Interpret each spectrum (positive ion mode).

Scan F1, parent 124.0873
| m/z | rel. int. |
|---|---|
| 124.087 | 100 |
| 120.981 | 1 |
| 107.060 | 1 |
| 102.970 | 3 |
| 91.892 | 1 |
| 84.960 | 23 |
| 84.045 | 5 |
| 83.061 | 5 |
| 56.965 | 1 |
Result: Ion formula probably C6H10N3+. Possibly formed in the source. It comes off at 348 s.

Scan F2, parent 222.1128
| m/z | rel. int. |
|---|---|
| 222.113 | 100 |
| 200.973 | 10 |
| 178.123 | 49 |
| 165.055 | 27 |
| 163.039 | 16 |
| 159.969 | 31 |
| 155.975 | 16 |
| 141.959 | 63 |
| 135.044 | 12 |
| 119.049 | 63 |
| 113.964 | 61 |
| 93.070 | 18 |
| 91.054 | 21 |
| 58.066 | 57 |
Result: Ion formula probably C12H16NO3+. It comes off at 350 s.
Peaks: 58.066 = C3H8N+; 91.054 = C7H7+; 93.070 = C7H9+; 119.049 = C8H7O+; 135.044 = C8H7O2+; 163.039 = C9H7O3+; 165.055 = C9H9O3+; 178.123 = C11H16NO+; 222.113 = C12H16NO3+ precursor

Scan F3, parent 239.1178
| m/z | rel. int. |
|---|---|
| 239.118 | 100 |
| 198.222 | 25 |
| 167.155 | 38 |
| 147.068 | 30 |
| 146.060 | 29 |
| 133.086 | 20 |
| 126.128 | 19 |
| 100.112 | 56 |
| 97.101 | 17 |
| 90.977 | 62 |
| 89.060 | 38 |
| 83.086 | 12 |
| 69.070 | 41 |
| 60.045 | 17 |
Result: Ion formula probably C15H15N2O+. The call may need more than this one scan. It comes off at 358 s.

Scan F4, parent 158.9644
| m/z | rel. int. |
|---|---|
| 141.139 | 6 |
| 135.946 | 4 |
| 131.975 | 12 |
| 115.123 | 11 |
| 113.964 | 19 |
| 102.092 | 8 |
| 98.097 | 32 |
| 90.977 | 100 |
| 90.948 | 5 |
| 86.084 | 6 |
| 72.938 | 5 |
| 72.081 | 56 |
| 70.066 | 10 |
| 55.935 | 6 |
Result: Reads as inorganic or metal-containing ion. This scan alone may not settle the call. It comes off at 349 s.

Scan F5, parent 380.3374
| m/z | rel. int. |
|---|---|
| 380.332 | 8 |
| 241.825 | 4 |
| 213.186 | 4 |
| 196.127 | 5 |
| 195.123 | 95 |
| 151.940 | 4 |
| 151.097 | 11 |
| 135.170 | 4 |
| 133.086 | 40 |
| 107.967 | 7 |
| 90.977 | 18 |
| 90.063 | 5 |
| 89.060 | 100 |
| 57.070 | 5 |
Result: Tentatively 3,6,9,12-Tetraoxatetracosan-1-ol, CCCCCCCCCCCCOCCOCCOCCOCCO or a related isomer (C20H42O5, [M+NH4]+). Likely class: Organooxygen compounds. It comes off at 358 s.
Peaks: 57.070 = C4H9+; 151.097 = C6H15O4+; 195.123 = C8H19O5+
Structure candidates for C20H42O5 [M+NH4]+, most likely first: 3,6,9,12-Tetraoxatetracosan-1-ol, CCCCCCCCCCCCOCCOCCOCCOCCO 0.68; 2-[2-[2-(2-dodecan-2-yloxyethoxy)ethoxy]ethoxy]ethanol, CCCCCCCCCCC(C)OCCOCCOCCOCCO 0.09; 2-[2-[2-(2-dodecan-3-yloxyethoxy)ethoxy]ethoxy]ethanol, CCCCCCCCCC(CC)OCCOCCOCCOCCO 0.06; none of these 0.17

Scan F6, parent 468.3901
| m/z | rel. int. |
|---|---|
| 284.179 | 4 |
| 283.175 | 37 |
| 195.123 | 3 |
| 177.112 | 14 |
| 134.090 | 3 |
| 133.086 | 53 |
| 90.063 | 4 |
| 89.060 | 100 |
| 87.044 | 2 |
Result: C24H54NO7+; most likely C24H50O7 as [M+NH4]+. No structure assigned. Likely class: Organooxygen compounds. It comes off at 356 s.
Peaks: 283.175 = C12H27O7+
Structure candidates for C24H50O7 [M+NH4]+, most likely first: Hexaethylene glycol monododecyl ether, CCCCCCCCCCCCOCCOCCOCCOCCOCCOCCO 0.15; CCCCCCCCCCC(C)OCCOCCOCCOCCOCCOCCO (in silico) 0.05; CCCCCCCC(CCCC)OCCOCCOCCOCCOCCOCCO 0.04; none of these 0.76

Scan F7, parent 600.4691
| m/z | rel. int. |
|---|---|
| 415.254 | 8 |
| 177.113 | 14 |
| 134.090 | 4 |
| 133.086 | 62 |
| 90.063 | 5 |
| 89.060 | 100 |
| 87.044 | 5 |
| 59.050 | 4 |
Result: [M+NH4]+ of C30H62O10; probably Polidocanol, CCCCCCCCCCCCOCCOCCOCCOCCOCCOCCOCCOCCOCCO or a near isomer. Likely class: Organooxygen compounds. It comes off at 353 s.
Peaks: 87.044 = C4H7O2+; 89.060 = C4H9O2+; 133.086 = C6H13O3+; 177.113 = C8H17O4+; 415.254 = C18H39O10+
Structure candidates for C30H62O10 [M+NH4]+, most likely first: Polidocanol, CCCCCCCCCCCCOCCOCCOCCOCCOCCOCCOCCOCCOCCO 0.86; none of these 0.14

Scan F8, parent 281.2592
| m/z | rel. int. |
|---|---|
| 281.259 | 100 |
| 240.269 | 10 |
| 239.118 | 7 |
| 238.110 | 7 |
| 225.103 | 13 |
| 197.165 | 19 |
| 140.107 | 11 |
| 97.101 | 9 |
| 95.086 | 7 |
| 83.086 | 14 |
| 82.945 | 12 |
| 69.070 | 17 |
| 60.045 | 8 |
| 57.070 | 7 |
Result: C17H33N2O+; most likely C17H32N2O as [M+H]+. No structure assigned. This scan alone may not settle the call. It comes off at 358 s.
Peaks: 57.070 = C4H9+; 60.045 = C2H6NO+; 69.070 = C5H9+; 83.086 = C6H11+; 95.086 = C7H11+; 97.101 = C7H13+; 140.107 = C8H14NO+; 197.165 = C11H21N2O+; 281.259 = C17H33N2O+ precursor

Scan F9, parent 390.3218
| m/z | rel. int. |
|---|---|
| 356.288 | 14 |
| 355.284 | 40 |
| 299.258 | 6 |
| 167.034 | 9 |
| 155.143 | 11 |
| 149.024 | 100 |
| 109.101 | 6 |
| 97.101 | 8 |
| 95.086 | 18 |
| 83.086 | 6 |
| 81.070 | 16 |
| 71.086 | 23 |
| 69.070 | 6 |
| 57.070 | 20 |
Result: C21H44NO5+; most likely C21H40O5 as [M+NH4]+. No structure assigned. It comes off at 347 s.
Peaks: 57.070 = C4H9+; 69.070 = C5H9+; 71.086 = C5H11+; 81.070 = C6H9+; 83.086 = C6H11+; 95.086 = C7H11+; 97.101 = C7H13+; 109.101 = C8H13+; 155.143 = C10H19O+; 299.258 = C18H35O3+; 355.284 = C21H39O4+

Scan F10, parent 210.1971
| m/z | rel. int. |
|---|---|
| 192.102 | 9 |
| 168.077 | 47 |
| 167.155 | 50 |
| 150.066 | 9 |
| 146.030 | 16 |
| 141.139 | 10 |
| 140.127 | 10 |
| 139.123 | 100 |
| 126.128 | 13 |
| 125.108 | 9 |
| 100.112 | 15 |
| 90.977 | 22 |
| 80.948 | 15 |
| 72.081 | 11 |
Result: Ion formula probably C12H24N3+. It comes off at 353 s.
Peaks: 72.081 = C4H10N+; 100.112 = C6H14N+; 125.108 = C7H13N2+; 126.128 = C8H16N+; 139.123 = C8H15N2+; 141.139 = C8H17N2+; 167.155 = C10H19N2+

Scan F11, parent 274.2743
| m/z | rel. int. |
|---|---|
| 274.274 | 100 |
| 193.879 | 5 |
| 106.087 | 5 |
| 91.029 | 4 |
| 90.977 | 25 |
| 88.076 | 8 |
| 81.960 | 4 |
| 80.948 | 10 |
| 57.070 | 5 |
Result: Composition C16H36NO2+; not identified further. It comes off at 356 s.

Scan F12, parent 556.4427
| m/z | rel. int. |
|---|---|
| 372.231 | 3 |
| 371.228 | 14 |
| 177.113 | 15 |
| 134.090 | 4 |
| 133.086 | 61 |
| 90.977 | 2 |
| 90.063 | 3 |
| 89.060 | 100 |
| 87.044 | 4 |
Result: [M+NH4]+ of C28H58O9; probably Octaethylene glycol monododecyl ether, CCCCCCCCCCCCOCCOCCOCCOCCOCCOCCOCCOCCO or a near isomer. Likely class: Organooxygen compounds. It comes off at 354 s.
Peaks: 89.060 = C4H9O2+; 133.086 = C6H13O3+; 177.113 = C8H17O4+; 371.228 = C16H35O9+
Structure candidates for C28H58O9 [M+NH4]+, most likely first: Octaethylene glycol monododecyl ether, CCCCCCCCCCCCOCCOCCOCCOCCOCCOCCOCCOCCO 0.74; none of these 0.26

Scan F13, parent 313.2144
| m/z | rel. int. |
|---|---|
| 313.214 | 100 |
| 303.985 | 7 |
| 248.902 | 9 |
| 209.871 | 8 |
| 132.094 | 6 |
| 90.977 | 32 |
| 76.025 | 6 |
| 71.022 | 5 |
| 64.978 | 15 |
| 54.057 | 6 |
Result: Ion formula probably C16H34KO3+. Another ion of the same compound would help confirm this. It comes off at 357 s.

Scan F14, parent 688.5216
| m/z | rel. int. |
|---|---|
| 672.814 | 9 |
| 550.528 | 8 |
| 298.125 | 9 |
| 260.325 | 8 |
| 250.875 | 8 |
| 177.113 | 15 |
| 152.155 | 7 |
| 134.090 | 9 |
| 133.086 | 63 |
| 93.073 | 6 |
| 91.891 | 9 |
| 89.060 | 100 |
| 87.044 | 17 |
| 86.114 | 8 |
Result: Tentatively CCCCCCCCCCCCOCCOCCOCCOCCOCCOCCOCCOCCOCCOCCOCCO or a related isomer (C34H70O12, [M+NH4]+). Likely class: Organooxygen compounds. It comes off at 351 s.
Peaks: 87.044 = C4H7O2+; 89.060 = C4H9O2+; 133.086 = C6H13O3+; 177.113 = C8H17O4+
Structure candidates for C34H70O12 [M+NH4]+, most likely first: CCCCCCCCCCCCOCCOCCOCCOCCOCCOCCOCCOCCOCCOCCOCCO 0.65; none of these 0.35

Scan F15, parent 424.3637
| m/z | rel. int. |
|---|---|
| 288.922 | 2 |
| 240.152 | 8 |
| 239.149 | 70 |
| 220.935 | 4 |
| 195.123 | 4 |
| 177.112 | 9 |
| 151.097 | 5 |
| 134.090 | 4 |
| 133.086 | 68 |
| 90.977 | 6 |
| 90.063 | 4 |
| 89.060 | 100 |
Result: [M+NH4]+ of C22H46O6; probably Laureth-5, CCCCCCCCCCCCOCCOCCOCCOCCOCCO or a near isomer. Likely class: Organooxygen compounds. It comes off at 358 s.
Peaks: 151.097 = C6H15O4+; 239.149 = C10H23O6+
Structure candidates for C22H46O6 [M+NH4]+, most likely first: Laureth-5, CCCCCCCCCCCCOCCOCCOCCOCCOCCO 0.49; CCCCCCCCCCC(C)OCCOCCOCCOCCOCCO 0.17; CCCCCCCCCC(CC)OCCOCCOCCOCCOCCO 0.09; CCCCCCCC(CCCC)OCCOCCOCCOCCOCCO 0.04; none of these 0.21

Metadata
Sample origin: Homo sapiens
Acquired on: Q Exactive
Sample: material: serum
Dataset: U19 T1000 Serum Untargeted Metabolomics
Repository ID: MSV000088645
